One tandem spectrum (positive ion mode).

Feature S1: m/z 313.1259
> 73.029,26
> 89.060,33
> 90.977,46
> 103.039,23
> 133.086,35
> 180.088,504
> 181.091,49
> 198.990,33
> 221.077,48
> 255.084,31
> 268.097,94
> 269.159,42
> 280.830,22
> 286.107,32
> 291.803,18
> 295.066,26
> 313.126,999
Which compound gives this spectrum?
Ion formula probably C13H22NaO7+. A better scan would help confirm this. RT 0.8 min.

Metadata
Species: Homo sapiens
Mass spectrometer: Q Exactive
Study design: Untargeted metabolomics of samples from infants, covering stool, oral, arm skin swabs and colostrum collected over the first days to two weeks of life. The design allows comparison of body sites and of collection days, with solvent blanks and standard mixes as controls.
Sample: method: C18 reverse phase, positive ESI, Q Exactive; extract: ethanol-water (9:1); time: day 6; material: feces
